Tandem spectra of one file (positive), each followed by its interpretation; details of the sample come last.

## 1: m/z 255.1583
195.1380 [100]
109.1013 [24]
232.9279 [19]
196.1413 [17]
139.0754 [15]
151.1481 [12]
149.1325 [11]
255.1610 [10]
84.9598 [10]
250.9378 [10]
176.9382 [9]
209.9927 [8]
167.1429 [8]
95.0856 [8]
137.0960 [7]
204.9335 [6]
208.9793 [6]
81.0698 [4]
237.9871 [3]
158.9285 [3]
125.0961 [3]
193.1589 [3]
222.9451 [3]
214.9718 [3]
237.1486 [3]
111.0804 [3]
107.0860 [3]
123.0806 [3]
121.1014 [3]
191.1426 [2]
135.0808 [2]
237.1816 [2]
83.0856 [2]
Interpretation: Likely formula C14H22O4 ([M+H]+, ion C14H23O4+). Eluted at 8.4 min.
Peak formulas, by exact mass: m/z 255.1610 C14H23O4+ precursor | m/z 195.1380 C12H19O2+ loss of C2H4O2 | m/z 167.1429 C11H19O+ loss of C3H4O3 | m/z 151.1481 C11H19+ loss of C3H4O4 | m/z 149.1325 C11H17+ loss of C3H6O4 | m/z 139.0754 C8H11O2+ loss of C6H12O2 | m/z 137.0960 C9H13O+ loss of C5H10O3 | m/z 109.1013 C8H13+ loss of C6H10O4 | m/z 95.0856 C7H11+ loss of C7H12O4 | m/z 81.0698 C6H9+ loss of C8H14O4

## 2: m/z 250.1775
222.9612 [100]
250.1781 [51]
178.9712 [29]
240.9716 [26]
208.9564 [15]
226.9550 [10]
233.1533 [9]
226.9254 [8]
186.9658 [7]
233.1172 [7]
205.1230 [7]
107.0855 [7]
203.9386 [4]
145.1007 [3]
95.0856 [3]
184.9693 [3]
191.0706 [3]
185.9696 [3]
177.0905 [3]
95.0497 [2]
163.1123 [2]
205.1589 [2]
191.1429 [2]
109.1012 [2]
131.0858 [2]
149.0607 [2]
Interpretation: Ion formula C13H25NNaO2+; adduct and structure open. Another ion of the same compound would help confirm this. Some main peaks are unassigned, so the spectrum may be mixed. Eluted at 8.3 min.

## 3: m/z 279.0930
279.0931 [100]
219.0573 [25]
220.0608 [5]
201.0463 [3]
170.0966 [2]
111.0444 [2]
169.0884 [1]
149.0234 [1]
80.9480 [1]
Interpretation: Ion formula probably C18H16OP+. Eluted at 8.4 min.

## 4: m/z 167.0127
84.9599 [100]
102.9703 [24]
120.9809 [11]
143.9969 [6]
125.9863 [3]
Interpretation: Reads as inorganic or metal-containing ion. Eluted at 8.3 min.

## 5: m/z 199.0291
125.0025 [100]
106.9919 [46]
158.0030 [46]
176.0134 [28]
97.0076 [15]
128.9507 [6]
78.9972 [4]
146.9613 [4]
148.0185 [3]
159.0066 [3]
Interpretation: Reads as iron adduct ion (FeC7H13NO2+). This scan alone may not settle the call. Eluted at 8.2 min.

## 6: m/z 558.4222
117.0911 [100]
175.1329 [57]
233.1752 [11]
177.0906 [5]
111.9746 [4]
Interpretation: Ion formula probably C27H60NO10+. This scan alone may not settle the call. Eluted at 8.2 min.
Peak formulas, by exact mass: m/z 233.1752 C12H25O4+ | m/z 177.0906 C11H13O2+ | m/z 175.1329 C9H19O3+ | m/z 117.0911 C6H13O2+
Chance of each structure for C27H56O10 [M+NH4]+: PPG (9), CC(O)COC(C)COC(C)COC(C)COC(C)COC(C)COC(C)COC(C)COC(C)CO, p=36% | something else, p=64%

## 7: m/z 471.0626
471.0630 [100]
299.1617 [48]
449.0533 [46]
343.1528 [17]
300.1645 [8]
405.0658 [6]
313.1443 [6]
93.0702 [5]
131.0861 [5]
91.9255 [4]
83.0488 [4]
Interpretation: Low-mass fragments fit 131.0861 C10H11+, 93.0702 C7H9+. Eluted at 8.4 min.

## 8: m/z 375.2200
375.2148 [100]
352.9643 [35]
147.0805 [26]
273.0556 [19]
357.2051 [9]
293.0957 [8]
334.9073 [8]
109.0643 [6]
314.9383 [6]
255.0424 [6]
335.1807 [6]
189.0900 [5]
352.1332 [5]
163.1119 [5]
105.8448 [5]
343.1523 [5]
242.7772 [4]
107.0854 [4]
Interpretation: Low-mass fragments fit 163.1119 C11H15O+, 107.0854 C8H11+. Eluted at 8.3 min.

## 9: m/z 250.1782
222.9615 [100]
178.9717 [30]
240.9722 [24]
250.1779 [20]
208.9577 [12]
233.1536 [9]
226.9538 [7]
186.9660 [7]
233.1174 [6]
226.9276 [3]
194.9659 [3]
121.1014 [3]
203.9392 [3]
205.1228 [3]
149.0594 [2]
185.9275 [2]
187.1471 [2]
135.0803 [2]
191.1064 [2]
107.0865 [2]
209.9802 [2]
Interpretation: Ion formula probably C13H25NNaO2+. Another ion of the same compound would help confirm this. Some main peaks are unassigned, so the spectrum may be mixed. Eluted at 8.4 min.

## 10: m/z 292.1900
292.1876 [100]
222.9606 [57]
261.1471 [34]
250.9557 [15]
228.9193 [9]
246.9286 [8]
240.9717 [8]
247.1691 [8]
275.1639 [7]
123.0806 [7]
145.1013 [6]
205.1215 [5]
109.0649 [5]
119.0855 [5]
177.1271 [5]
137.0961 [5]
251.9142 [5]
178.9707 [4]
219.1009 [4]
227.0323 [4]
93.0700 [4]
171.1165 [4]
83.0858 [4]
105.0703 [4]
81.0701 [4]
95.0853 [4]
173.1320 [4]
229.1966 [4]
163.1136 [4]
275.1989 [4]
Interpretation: Losses from the precursor: NH3 to 275.1639, CH3NO to 247.1691. Low-mass fragments fit 173.1320 C13H17+, 171.1165 C13H15+, 145.1013 C11H13+, 137.0961 C9H13O+, 123.0806 C8H11O+, 119.0855 C9H11+, 109.0649 C7H9O+, 105.0703 C8H9+, 95.0853 C7H11+, 93.0700 C7H9+, 83.0858 C6H11+, 81.0701 C6H9+. Eluted at 8.4 min.

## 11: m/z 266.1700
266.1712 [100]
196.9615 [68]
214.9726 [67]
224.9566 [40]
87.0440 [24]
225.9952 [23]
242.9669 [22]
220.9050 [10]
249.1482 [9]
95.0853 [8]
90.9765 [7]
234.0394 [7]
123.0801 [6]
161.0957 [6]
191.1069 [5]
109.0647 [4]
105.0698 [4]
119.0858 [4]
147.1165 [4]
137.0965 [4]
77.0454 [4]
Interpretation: Low-mass fragments fit 147.1165 C11H15+, 119.0858 C9H11+, 105.0698 C8H9+, 95.0853 C7H11+, 87.0440 C4H7O2+. Eluted at 8.2 min.

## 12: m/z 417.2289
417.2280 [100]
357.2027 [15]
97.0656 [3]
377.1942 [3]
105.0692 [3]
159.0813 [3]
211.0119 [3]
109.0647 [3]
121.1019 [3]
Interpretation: Low-mass fragments fit 121.1019 C9H13+, 109.0647 C7H9O+, 105.0692 C8H9+. Eluted at 8.3 min.

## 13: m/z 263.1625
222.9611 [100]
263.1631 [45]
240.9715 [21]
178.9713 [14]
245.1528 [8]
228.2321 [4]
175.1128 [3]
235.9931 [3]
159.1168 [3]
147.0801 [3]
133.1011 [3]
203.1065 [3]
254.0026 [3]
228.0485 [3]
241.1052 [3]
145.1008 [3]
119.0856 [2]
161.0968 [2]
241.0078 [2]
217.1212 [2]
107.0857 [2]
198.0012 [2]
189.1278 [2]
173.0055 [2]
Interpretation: Ion formula C16H23O3+; adduct and structure open. This scan alone may not settle the call. Some main peaks are unassigned, so the spectrum may be mixed. Eluted at 8.2 min.

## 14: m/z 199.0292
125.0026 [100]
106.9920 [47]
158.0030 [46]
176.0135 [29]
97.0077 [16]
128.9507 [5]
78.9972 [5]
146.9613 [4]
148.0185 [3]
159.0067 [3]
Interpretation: Reads as inorganic or metal-containing ion. This scan alone may not settle the call. Eluted at 8.3 min.

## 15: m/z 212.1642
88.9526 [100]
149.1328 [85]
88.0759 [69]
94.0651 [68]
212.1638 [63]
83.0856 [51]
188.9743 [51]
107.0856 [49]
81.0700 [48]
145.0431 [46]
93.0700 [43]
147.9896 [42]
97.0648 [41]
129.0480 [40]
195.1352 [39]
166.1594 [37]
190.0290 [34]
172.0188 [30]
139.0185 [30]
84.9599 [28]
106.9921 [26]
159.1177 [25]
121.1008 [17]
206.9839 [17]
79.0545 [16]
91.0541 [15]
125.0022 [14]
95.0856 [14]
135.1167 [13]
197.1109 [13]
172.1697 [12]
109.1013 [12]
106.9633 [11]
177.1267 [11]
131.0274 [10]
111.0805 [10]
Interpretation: Ion formula C12H22NO2+; adduct and structure open. This scan alone may not settle the call. Eluted at 8.3 min.
Peak formulas, by exact mass: m/z 212.1638 C12H22NO2+ precursor | m/z 177.1267 C12H17O+ loss of H2O + NH3 | m/z 166.1594 C11H20N+ loss of CH2O2 | m/z 159.1177 C12H15+ loss of 2 H2O + NH3 | m/z 149.1328 C11H17+ loss of CH5NO2 | m/z 135.1167 C10H15+ loss of C2H7NO2 | m/z 121.1008 C9H13+ loss of C3H9NO2 | m/z 111.0805 C7H11O+ loss of C5H11NO | m/z 109.1013 C8H13+ loss of C4H9NO2 | m/z 107.0856 C8H11+ loss of C4H11NO2 | m/z 97.0648 C6H9O+ loss of C6H13NO | m/z 95.0856 C7H11+ loss of C5H11NO2 | m/z 94.0651 C6H8N+ loss of C6H14O2 | m/z 93.0700 C7H9+ loss of C5H13NO2 | m/z 91.0541 C7H7+ loss of C5H15NO2 | m/z 88.0759 C4H10NO+ loss of C8H12O | m/z 83.0856 C6H11+ loss of C6H11NO2 | m/z 81.0700 C6H9+ loss of C6H13NO2 | m/z 79.0545 C6H7+ loss of C6H15NO2
Chance of each structure: azacyclotridecane-2,13-dione, O=C1CCCCCCCCCCC(=O)N1 as [M+H]+, p=14% | 12-amino-12-oxododecanoic acid, NC(=O)CCCCCCCCCCC(=O)O as [M+H-H2O]+ (in silico), p=8% | something else, p=78%

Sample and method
Source given for the study: environmental samples
Acquired on: Q Exactive
Preparation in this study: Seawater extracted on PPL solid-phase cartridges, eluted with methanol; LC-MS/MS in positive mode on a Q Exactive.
Method: positive mode
Extract: PPL solid-phase extraction
Material: seawater dissolved organic matter
Title: Marine DOM Hawaii K-Bay Survey
Accession: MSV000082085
